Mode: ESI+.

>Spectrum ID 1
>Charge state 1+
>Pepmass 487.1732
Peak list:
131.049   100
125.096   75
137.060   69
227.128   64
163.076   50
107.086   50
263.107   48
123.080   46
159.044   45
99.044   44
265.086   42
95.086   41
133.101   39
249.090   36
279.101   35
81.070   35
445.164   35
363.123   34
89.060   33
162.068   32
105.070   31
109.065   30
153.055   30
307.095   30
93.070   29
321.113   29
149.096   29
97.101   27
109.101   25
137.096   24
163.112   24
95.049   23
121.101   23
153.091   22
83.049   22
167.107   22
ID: Tentative formulas, best first: C29H27O7+ 0.15. Losses from the precursor: C2H2O to 445.164. Small ions: 153.055 C8H9O3+, 137.096 C9H13O+, 133.101 C10H13+, 121.101 C9H13+, 109.101 C8H13+, 107.086 C8H11+, 105.070 C8H9+, 97.101 C7H13+, 95.086 C7H11+, 93.070 C7H9+, 89.060 C4H9O2+, 83.049 C5H7O+, 81.070 C6H9+. RT 4.2 min.

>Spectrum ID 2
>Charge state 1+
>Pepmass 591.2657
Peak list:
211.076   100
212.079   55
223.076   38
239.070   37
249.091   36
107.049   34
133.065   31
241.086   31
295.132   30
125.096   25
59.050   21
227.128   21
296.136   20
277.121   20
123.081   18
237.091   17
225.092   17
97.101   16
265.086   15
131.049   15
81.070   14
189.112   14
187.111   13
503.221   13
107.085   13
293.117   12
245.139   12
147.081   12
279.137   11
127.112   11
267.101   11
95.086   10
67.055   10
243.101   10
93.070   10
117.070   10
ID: Small ions: 127.112 C8H15O+, 117.070 C9H9+, 107.085 C8H11+, 97.101 C7H13+, 95.086 C7H11+, 93.070 C7H9+, 81.070 C6H9+, 67.055 C5H7+, 59.050 C3H7O+. RT 4.3 min.

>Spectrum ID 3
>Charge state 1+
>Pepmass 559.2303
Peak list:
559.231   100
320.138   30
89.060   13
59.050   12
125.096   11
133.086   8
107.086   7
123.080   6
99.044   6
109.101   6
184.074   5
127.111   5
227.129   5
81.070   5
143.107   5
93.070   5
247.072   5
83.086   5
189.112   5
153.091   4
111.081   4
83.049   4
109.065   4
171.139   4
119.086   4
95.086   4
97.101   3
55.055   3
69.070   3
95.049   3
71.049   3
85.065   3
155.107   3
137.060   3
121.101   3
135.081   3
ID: C31H36NaO8+; most likely C31H36O8 as [M+Na]+. No structure assigned. Another ion of the same compound would help confirm this. (p = 0.87). RT 4.5 min.
Annotated peaks: 55.055 C4H7+; 59.050 C3H7O+; 69.070 C5H9+; 71.049 C4H7O+; 81.070 C6H9+; 83.049 C5H7O+; 83.086 C6H11+; 85.065 C5H9O+; 93.070 C7H9+; 95.049 C6H7O+; 95.086 C7H11+; 97.101 C7H13+; 99.044 C5H7O2+; 107.086 C8H11+; 109.065 C7H9O+; 109.101 C8H13+; 111.081 C7H11O+; 119.086 C9H11+; 121.101 C9H13+; 125.096 C8H13O+; 127.111 C8H15O+; 135.081 C9H11O+; 137.060 C8H9O2+; 143.107 C8H15O2+; 153.091 C9H13O2+; 155.107 C9H15O2+; 171.139 C10H19O2+; 184.074 C9H12O4+•; 189.112 C9H17O4+; 227.129 C12H19O4+; 247.072 C15H12NaO2+; 320.138 C19H21NaO3+•; 559.231 C31H36NaO8+ precursor

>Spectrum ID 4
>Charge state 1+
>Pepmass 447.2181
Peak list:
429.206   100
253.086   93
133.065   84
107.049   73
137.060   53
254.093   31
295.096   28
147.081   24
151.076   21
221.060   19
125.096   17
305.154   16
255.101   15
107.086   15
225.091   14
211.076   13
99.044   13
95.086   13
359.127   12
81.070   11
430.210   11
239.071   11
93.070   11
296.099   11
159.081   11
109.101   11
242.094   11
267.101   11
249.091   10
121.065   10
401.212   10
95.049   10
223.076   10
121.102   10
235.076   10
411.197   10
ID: Tentative formulas, best first: C28H31O5+ 0.73. Under C28H31O5+: fragment formulas: 429.206 C28H29O4+, 411.197 C28H27O3+, 401.212 C27H29O3+, 359.127 C23H19O4+, 305.154 C21H21O2+, 295.096 C18H15O4+, 267.101 C17H15O3+, 255.101 C16H15O3+, 253.086 C16H13O3+, 249.091 C17H13O2+, 239.071 C15H11O3+, 235.076 C16H11O2+, 225.091 C15H13O2+, 223.076 C15H11O2+, 221.060 C15H9O2+, 211.076 C14H11O2+, 159.081 C11H11O+, 151.076 C9H11O2+, 147.081 C10H11O+, 137.060 C8H9O2+, 133.065 C9H9O+, 125.096 C8H13O+, 121.102 C9H13+, 121.065 C8H9O+, 109.101 C8H13+, 107.086 C8H11+, 107.049 C7H7O+, 99.044 C5H7O2+, 95.086 C7H11+, 95.049 C6H7O+, 93.070 C7H9+, 81.070 C6H9+. Losses from the precursor: H2O to 429.206, CH2O2 to 401.212. RT 4.6 min.

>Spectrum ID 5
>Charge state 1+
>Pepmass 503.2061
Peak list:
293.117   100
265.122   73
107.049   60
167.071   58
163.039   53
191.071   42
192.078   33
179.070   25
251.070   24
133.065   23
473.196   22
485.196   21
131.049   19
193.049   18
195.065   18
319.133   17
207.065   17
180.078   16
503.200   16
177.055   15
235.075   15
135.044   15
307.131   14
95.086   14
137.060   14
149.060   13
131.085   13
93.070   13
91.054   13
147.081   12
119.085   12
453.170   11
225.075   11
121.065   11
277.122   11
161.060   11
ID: C30H31O7+; most likely C30H30O7 as [M+H]+. No structure assigned. (p = 0.75). RT 4.6 min.
Annotated peaks: 91.054 C7H7+; 93.070 C7H9+; 95.086 C7H11+; 107.049 C7H7O+; 119.085 C9H11+; 121.065 C8H9O+; 131.049 C9H7O+; 131.085 C10H11+; 133.065 C9H9O+; 135.044 C8H7O2+; 137.060 C8H9O2+; 147.081 C10H11O+; 149.060 C9H9O2+; 161.060 C10H9O2+; 163.039 C9H7O3+; 167.071 C9H11O3+; 177.055 C10H9O3+; 179.070 C10H11O3+; 180.078 C10H12O3+•; 191.071 C11H11O3+; 192.078 C11H12O3+•; 193.049 C10H9O4+; 195.065 C10H11O4+; 207.065 C11H11O4+; 225.075 C11H13O5+; 235.075 C16H11O2+; 251.070 C16H11O3+; 265.122 C18H17O2+; 277.122 C19H17O2+; 293.117 C19H17O3+; 319.133 C21H19O3+ (C9H12O4 lost); 453.170 C29H25O5+ (CH6O2 lost); 473.196 C29H29O6+ (CH2O lost); 485.196 C30H29O6+ (H2O lost)

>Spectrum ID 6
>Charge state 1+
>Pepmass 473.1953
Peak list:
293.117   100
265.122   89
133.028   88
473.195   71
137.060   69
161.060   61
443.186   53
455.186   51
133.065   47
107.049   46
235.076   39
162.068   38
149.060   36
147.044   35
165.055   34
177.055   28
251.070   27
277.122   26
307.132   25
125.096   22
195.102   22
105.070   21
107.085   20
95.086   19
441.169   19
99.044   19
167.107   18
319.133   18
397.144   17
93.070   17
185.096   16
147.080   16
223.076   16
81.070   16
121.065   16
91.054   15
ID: Best ion formula, uncertain: C29H29O6+. (p = 0.85). RT 4.6 min.
Annotated peaks: 81.070 C6H9+; 91.054 C7H7+; 93.070 C7H9+; 95.086 C7H11+; 99.044 C5H7O2+; 105.070 C8H9+; 107.049 C7H7O+; 107.085 C8H11+; 121.065 C8H9O+; 125.096 C8H13O+; 133.028 C8H5O2+; 133.065 C9H9O+; 137.060 C8H9O2+; 147.044 C9H7O2+; 147.080 C10H11O+; 149.060 C9H9O2+; 161.060 C10H9O2+; 162.068 C10H10O2+•; 165.055 C9H9O3+; 167.107 C10H15O2+; 177.055 C10H9O3+; 185.096 C13H13O+; 195.102 C11H15O3+; 223.076 C15H11O2+; 235.076 C16H11O2+; 251.070 C16H11O3+; 265.122 C18H17O2+; 277.122 C19H17O2+ (C10H12O4 lost); 293.117 C19H17O3+ (C10H12O3 lost); 307.132 C20H19O3+ (C9H10O3 lost); 319.133 C21H19O3+ (C8H10O3 lost); 397.144 C26H21O4+ (C3H8O2 lost); 441.169 C28H25O5+ (CH4O lost); 443.186 C28H27O5+ (CH2O lost); 455.186 C29H27O5+ (H2O lost); 473.195 C29H29O6+ precursor

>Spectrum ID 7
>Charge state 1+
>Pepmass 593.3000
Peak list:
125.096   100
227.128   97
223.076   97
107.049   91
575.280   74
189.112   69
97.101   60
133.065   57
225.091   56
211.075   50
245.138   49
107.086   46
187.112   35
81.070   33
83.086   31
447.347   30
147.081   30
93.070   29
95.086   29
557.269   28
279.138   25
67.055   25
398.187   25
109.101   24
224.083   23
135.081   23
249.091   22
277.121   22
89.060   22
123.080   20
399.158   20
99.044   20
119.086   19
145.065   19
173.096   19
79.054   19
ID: Tentative formulas, best first: C28H49O11S+ 0.08. Small ions: 119.086 C9H11+, 109.101 C8H13+, 107.086 C8H11+, 97.101 C7H13+, 95.086 C7H11+, 93.070 C7H9+, 89.060 C4H9O2+, 83.086 C6H11+, 81.070 C6H9+, 79.054 C6H7+, 67.055 C5H7+. RT 4.7 min.

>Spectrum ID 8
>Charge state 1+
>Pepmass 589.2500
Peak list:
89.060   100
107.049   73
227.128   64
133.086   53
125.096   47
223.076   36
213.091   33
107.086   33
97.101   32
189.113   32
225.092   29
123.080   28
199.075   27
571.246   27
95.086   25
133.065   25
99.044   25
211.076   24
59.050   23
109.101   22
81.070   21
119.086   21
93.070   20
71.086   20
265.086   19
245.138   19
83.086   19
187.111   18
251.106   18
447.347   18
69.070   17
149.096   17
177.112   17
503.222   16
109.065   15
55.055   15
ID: Tentative formulas, best first: C27H41O14+ 0.83. The first would be C27H40O14 as [M+H]+. Under C27H41O14+: main product ions: 265.086 C17H13O3+, 251.106 C17H15O2+, 245.138 C12H21O5+, 227.128 C12H19O4+, 225.092 C15H13O2+, 223.076 C15H11O2+, 213.091 C14H13O2+, 211.076 C14H11O2+, 199.075 C13H11O2+, 189.113 C9H17O4+, 187.111 C13H15O+, 177.112 C8H17O4+, 149.096 C10H13O+, 133.086 C6H13O3+, 133.065 C9H9O+, 125.096 C8H13O+, 119.086 C9H11+, 109.101 C8H13+, 109.065 C7H9O+, 107.086 C8H11+, 107.049 C7H7O+, 99.044 C5H7O2+, 97.101 C7H13+, 95.086 C7H11+, 93.070 C7H9+, 89.060 C4H9O2+, 83.086 C6H11+, 81.070 C6H9+, 71.086 C5H11+, 69.070 C5H9+, 59.050 C3H7O+, 55.055 C4H7+. RT 4.8 min.

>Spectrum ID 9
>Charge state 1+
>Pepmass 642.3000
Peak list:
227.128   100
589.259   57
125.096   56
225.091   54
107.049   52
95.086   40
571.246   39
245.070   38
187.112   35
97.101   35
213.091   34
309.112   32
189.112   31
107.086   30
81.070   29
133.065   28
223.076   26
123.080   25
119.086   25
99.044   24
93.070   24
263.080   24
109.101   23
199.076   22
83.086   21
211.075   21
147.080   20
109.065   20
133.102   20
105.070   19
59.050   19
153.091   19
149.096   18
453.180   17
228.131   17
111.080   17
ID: Tentative formulas, best first: C27H48NO16+ 0.12. Small ions: 133.102 C10H13+, 119.086 C9H11+, 109.101 C8H13+, 107.086 C8H11+, 105.070 C8H9+, 97.101 C7H13+, 95.086 C7H11+, 93.070 C7H9+, 83.086 C6H11+, 81.070 C6H9+, 59.050 C3H7O+. RT 4.8 min.

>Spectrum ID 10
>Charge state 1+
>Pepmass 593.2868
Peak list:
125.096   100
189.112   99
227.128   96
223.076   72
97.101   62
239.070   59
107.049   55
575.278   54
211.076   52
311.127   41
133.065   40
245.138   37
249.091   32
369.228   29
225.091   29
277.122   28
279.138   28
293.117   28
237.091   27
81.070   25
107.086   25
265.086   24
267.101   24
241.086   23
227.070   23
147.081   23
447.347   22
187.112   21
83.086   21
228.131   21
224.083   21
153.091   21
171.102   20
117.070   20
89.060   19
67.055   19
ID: Tentative formulas, best first: C31H46O9P+ 0.51; C38H41O6+ 0.25; C33H41N2O8+ 0.10. The first would be C31H45O9P as [M+H]+. Under C31H46O9P+: fragments: 575.278 C31H44O8P+, 369.228 C20H33O6+, 293.117 C19H17O3+, 279.138 C19H19O2+, 265.086 C17H13O3+, 249.091 C17H13O2+, 245.138 C12H21O5+, 241.086 C15H13O3+, 239.070 C15H11O3+, 237.091 C16H13O2+, 227.128 C12H19O4+, 227.070 C14H11O3+, 225.091 C15H13O2+, 223.076 C15H11O2+, 211.076 C14H11O2+, 189.112 C9H17O4+, 187.112 C13H15O+, 171.102 C9H15O3+, 153.091 C9H13O2+, 147.081 C10H11O+, 133.065 C9H9O+, 125.096 C8H13O+, 117.070 C9H9+, 107.086 C8H11+, 107.049 C7H7O+, 97.101 C7H13+, 83.086 C6H11+, 81.070 C6H9+, 67.055 C5H7+. Losses from the precursor: H2O to 575.278. RT 4.9 min.

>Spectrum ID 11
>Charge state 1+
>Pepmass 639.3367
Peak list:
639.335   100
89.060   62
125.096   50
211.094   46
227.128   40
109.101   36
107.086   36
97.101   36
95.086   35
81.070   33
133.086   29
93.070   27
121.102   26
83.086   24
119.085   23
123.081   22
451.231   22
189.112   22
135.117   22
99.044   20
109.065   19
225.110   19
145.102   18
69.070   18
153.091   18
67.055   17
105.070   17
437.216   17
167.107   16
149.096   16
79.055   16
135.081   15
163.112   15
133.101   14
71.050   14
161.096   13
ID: Best ion formula, uncertain: C31H52NaO12+. RT 5.0 min.
Annotated peaks: 67.055 C5H7+; 69.070 C5H9+; 71.050 C4H7O+; 79.055 C6H7+; 81.070 C6H9+; 83.086 C6H11+; 89.060 C4H9O2+; 93.070 C7H9+; 95.086 C7H11+; 97.101 C7H13+; 99.044 C5H7O2+; 105.070 C8H9+; 107.086 C8H11+; 109.065 C7H9O+; 109.101 C8H13+; 119.085 C9H11+; 121.102 C9H13+; 125.096 C8H13O+; 133.086 C6H13O3+; 133.101 C10H13+; 135.081 C9H11O+; 135.117 C10H15+; 145.102 C11H13+; 149.096 C10H13O+; 153.091 C9H13O2+; 161.096 C11H13O+; 163.112 C11H15O+; 167.107 C10H15O2+; 189.112 C9H17O4+; 211.094 C9H16NaO4+; 225.110 C10H18NaO4+; 227.128 C12H19O4+; 639.335 C31H52NaO12+ precursor

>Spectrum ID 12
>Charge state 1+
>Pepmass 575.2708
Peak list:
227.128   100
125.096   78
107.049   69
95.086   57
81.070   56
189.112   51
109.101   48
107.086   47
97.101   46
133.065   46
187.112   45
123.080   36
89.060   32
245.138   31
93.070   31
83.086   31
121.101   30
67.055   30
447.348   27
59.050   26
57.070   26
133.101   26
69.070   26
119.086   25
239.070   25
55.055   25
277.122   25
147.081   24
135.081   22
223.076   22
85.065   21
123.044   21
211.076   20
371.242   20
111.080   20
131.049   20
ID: Tentative formulas, best first: C27H43O13+ 0.65. The first would be C27H42O13 as [M+H]+. Under C27H43O13+: main product ions: 371.242 C20H35O6+, 277.122 C19H17O2+, 245.138 C12H21O5+, 239.070 C15H11O3+, 227.128 C12H19O4+, 223.076 C15H11O2+, 211.076 C14H11O2+, 189.112 C9H17O4+, 187.112 C13H15O+, 147.081 C10H11O+, 135.081 C9H11O+, 133.101 C10H13+, 133.065 C9H9O+, 131.049 C9H7O+, 125.096 C8H13O+, 123.044 C7H7O2+, 121.101 C9H13+, 119.086 C9H11+, 111.080 C7H11O+, 109.101 C8H13+, 107.086 C8H11+, 107.049 C7H7O+, 97.101 C7H13+, 95.086 C7H11+, 93.070 C7H9+, 89.060 C4H9O2+, 85.065 C5H9O+, 83.086 C6H11+, 81.070 C6H9+, 69.070 C5H9+, 67.055 C5H7+, 59.050 C3H7O+, 57.070 C4H9+, 55.055 C4H7+. RT 5.1 min.

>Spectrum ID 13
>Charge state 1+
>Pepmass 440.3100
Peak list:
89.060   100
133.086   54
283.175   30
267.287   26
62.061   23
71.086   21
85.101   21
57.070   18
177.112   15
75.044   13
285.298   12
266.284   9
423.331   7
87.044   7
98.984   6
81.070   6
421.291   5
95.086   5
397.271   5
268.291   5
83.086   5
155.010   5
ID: Tentative formulas, best first: C23H42N3O5+ 0.12. Small ions: 95.086 C7H11+, 89.060 C4H9O2+, 87.044 C4H7O2+, 85.101 C6H13+, 81.070 C6H9+, 75.044 C3H7O2+, 71.086 C5H11+, 62.061 C2H8NO+, 57.070 C4H9+. RT 5.2 min.

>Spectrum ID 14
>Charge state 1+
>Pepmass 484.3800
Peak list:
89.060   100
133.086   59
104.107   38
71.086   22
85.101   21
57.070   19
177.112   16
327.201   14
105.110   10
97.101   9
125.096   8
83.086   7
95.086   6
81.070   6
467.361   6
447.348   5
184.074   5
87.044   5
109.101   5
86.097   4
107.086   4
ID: Small ions: 104.107 C5H14NO+, 97.101 C7H13+, 95.086 C7H11+, 89.060 C4H9O2+, 85.101 C6H13+, 83.086 C6H11+, 81.070 C6H9+, 71.086 C5H11+, 57.070 C4H9+. RT 5.2 min.

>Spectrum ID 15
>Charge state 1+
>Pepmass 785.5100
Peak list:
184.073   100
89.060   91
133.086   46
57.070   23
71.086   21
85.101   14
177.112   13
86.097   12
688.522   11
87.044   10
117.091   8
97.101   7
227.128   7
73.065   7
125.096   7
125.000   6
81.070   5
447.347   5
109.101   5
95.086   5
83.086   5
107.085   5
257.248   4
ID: Small ions: 125.096 C8H13O+, 109.101 C8H13+, 97.101 C7H13+, 89.060 C4H9O2+, 87.044 C4H7O2+, 86.097 C5H12N+, 85.101 C6H13+, 81.070 C6H9+, 73.065 C4H9O+, 71.086 C5H11+, 57.070 C4H9+. RT 5.3 min.

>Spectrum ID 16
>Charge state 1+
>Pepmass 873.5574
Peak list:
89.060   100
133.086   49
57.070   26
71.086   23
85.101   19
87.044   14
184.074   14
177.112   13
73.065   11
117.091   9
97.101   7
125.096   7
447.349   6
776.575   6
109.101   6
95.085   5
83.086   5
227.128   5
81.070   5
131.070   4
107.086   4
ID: Small ions: 109.101 C8H13+, 97.101 C7H13+, 95.085 C7H11+, 89.060 C4H9O2+, 87.044 C4H7O2+, 85.101 C6H13+, 83.086 C6H11+, 73.065 C4H9O+, 71.086 C5H11+, 57.070 C4H9+. RT 5.3 min.

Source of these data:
Organism: Homo sapiens
MS platform: Q Exactive
Preparation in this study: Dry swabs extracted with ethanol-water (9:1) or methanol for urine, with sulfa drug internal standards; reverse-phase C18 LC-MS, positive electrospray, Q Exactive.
Clinical group: healthy
Method: C18 positive ESI, Q Exactive
Material: vagina
Extract: ethanol-water (9:1)
Dataset: Amerindians UrbanizationGradient
Tags: feces, urine, skin, urban
